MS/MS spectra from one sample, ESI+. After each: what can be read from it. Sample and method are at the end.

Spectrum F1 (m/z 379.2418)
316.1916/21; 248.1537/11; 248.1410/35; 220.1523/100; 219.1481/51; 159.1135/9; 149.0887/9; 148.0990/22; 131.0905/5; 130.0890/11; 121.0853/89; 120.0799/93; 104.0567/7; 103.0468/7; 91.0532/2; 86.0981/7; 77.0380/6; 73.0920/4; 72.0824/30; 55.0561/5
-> Best ion formula, uncertain: C20H32N3O4+. What was isolated is the M+1 isotope of that ion. Retention 13.5 min.

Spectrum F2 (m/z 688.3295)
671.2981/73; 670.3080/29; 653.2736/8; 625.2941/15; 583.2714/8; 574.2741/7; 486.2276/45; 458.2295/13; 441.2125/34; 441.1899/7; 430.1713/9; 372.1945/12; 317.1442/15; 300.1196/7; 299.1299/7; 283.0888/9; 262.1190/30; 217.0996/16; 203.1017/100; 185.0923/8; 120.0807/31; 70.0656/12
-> Fragments with one fitting formula: 120.0807 C8H10N+, 70.0656 C4H8N+. Retention 13.6 min.

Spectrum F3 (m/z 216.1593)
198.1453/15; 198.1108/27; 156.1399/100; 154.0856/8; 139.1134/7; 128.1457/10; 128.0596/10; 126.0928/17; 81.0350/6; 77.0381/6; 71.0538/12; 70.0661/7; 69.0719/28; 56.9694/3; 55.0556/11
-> Best ion formula, uncertain: C11H22NO3+. This spectrum alone may not be enough to confirm it. Much of the strong signal is not assigned to this ion. Retention 13.6 min.

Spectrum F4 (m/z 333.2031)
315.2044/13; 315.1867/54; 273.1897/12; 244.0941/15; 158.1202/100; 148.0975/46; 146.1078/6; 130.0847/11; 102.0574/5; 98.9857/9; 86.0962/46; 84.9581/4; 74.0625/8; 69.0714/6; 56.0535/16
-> Fragments with one fitting formula: 148.0975 C6H14NO3+, 86.0962 C5H12N+. Retention 13.6 min.

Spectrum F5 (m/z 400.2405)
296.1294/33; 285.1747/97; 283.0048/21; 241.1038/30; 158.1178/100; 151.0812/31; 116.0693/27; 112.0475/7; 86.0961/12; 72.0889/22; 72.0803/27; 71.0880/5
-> Fragments with one fitting formula: 86.0961 C5H12N+, 72.0803 C4H10N+. Retention 13.6 min.

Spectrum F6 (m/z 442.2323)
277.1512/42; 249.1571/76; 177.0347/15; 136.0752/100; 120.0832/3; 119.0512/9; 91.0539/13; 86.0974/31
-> Ion C24H32N3O5+, likely [M+H]+ of C24H31N3O5; structure open. (p = 0.97). Retention 13.6 min.
Chance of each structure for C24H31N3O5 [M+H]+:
- Tyr-Leu-Phe, CC(C)CC(NC(=O)C(N)Cc1ccc(O)cc1)C(=O)NC(Cc1ccccc1)C(=O)O: 0.11
- none of these: 0.89
Peak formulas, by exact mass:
- 86.0974 = C5H12N+
- 91.0539 = C7H7+
- 136.0752 = C8H10NO+

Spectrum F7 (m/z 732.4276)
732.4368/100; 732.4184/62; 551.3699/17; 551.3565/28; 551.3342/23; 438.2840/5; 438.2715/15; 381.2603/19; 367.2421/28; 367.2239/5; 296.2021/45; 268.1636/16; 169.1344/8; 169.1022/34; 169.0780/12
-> Fragments with one fitting formula: 169.1344 C9H17N2O+, 169.1022 C13H13+. Retention 13.6 min.

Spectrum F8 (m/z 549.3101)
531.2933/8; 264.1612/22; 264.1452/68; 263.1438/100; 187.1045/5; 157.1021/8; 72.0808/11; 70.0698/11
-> Fragments with one fitting formula: 157.1021 C12H13+, 72.0808 C4H10N+. Retention 13.7 min.

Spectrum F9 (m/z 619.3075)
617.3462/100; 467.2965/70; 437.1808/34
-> Best ion formula, uncertain: C31H48NaO11+. (p = 0.51). Retention 13.7 min.
Peak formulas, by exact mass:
- 467.2965 = C24H44NaO7+

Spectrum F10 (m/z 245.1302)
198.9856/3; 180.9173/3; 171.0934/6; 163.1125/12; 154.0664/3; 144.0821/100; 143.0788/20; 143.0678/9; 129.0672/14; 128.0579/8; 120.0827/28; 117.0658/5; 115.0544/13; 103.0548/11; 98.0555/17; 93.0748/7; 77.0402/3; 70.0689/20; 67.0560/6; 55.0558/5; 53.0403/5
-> Fragments with one fitting formula: 163.1125 C11H15O+, 117.0658 C4H9N2O2+, 115.0544 C9H7+, 103.0548 C8H7+. Retention 13.7 min.

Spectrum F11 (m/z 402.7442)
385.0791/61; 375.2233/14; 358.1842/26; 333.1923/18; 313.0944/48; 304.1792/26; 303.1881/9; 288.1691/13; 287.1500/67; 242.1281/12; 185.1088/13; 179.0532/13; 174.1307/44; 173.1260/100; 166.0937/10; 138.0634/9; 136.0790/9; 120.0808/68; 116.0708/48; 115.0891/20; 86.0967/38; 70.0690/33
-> Fragments with one fitting formula: 120.0808 C8H10N+, 116.0708 C5H10NO2+, 86.0967 C5H12N+. Retention 13.7 min.

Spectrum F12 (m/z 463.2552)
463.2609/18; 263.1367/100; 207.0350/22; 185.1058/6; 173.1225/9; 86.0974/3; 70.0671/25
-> Ion C23H35N4O6+, likely [M+H]+ of C23H34N4O6; structure open. A better scan would help confirm this. (p = 0.92). Retention 13.7 min.
Chance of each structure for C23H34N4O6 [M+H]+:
- CC(C)CC(NC(=O)C1CCCN1C(=O)C(Cc1ccccc1)NC(=O)C(N)CO)C(=O)O (in silico): 0.05
- CCC(C)C(NC(=O)C1CCCN1C(=O)C(Cc1ccccc1)NC(=O)C(N)CO)C(=O)O (in silico): 0.05
- none of these: 0.90

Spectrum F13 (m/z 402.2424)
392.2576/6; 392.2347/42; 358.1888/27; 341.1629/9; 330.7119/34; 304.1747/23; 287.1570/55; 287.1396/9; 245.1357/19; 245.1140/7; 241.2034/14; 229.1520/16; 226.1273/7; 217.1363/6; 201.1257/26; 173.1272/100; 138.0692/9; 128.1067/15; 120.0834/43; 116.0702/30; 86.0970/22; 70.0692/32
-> Best ion formula, uncertain: C19H36N3O4S+. A better scan would help confirm this. Retention 13.7 min.

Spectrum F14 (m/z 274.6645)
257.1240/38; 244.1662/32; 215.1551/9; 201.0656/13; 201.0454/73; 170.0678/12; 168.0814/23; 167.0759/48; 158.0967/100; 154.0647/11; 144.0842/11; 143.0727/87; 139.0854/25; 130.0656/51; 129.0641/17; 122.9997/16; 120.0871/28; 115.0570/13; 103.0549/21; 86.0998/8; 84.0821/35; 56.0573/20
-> No annotation. Retention 13.7 min.

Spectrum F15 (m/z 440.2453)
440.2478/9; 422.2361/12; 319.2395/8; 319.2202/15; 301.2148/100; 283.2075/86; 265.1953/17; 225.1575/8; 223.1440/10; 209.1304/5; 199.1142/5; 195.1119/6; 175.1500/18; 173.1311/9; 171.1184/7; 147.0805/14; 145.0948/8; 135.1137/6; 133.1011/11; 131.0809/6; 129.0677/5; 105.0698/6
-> Precursor loses H2O to 422.2361. Fragments with one fitting formula: 133.1011 C10H13+, 131.0809 C5H11N2O2+, 105.0698 C8H9+. Retention 13.7 min.

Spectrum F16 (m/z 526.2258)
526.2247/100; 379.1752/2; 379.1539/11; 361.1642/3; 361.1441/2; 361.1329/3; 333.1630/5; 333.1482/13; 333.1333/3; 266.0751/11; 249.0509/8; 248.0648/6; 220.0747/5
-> Ion C24H33N5NaO7+, likely [M+Na]+ of C24H33N5O7; structure open. Another ion of the same compound would help confirm this. (p = 0.81). Retention 13.8 min.
Peak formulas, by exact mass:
- 248.0648 = C9H11N3NaO4+
- 249.0509 = C11H9N2O5+
- 266.0751 = C9H13N3NaO5+
- 333.1630 = C12H26N2NaO7+
- 526.2247 = C24H33N5NaO7+ precursor

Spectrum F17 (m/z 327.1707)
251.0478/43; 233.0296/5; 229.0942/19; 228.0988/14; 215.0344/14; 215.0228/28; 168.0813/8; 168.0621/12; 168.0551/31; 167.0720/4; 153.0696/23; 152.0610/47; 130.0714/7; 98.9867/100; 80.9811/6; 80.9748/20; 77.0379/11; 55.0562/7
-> Best ion formula, uncertain: C19H23N2O3+. Another ion of the same compound would help confirm this. Much of the strong signal is not assigned to this ion. Retention 13.8 min.

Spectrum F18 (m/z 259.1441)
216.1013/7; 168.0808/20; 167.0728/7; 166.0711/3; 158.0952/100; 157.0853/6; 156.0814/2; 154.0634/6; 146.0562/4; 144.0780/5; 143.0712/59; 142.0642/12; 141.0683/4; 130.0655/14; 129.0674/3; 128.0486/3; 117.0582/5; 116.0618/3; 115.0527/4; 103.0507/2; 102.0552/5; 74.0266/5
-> Precursor loses C3H9NO2 to 168.0808. Fragments with one fitting formula: 130.0655 C9H8N+. Retention 13.8 min.

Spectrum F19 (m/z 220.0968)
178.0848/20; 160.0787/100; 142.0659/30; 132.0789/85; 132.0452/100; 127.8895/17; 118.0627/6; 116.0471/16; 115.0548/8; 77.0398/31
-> Ion formula C12H14NO3+; adduct and structure open. Retention 13.9 min.

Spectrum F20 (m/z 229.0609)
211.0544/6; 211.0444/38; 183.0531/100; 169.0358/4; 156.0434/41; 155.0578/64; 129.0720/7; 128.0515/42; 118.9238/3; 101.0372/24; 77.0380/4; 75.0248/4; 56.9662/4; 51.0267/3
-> Ion formula C12H9N2O3+; adduct and structure open. Another ion of the same compound would help confirm this. Retention 13.9 min.

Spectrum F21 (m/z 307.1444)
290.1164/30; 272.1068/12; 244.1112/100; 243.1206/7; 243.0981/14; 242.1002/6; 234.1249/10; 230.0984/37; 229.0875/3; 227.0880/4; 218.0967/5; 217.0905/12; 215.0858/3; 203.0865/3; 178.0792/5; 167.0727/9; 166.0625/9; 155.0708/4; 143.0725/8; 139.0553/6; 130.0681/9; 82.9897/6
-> Ion C19H19N2O2+, likely [M+H]+ of C19H18N2O2; structure open. A better scan would help confirm this. (p = 0.76). Retention 14.0 min.
Peak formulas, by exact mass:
- 139.0553 = C11H7+
- 244.1112 = C18H14N+
- 272.1068 = C19H14NO+

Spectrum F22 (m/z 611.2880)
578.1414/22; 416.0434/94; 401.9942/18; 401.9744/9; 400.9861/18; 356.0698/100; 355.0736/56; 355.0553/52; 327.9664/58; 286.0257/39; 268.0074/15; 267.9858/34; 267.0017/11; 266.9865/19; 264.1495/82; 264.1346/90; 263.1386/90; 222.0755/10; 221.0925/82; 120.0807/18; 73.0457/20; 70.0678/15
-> Fragments with one fitting formula: 120.0807 C8H10N+. Retention 14.1 min.

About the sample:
Source given for the study: vinegar
Acquired on: Agilent 5977B,  TripleTOF5600
This injection: material: commercial vinegar
Dataset: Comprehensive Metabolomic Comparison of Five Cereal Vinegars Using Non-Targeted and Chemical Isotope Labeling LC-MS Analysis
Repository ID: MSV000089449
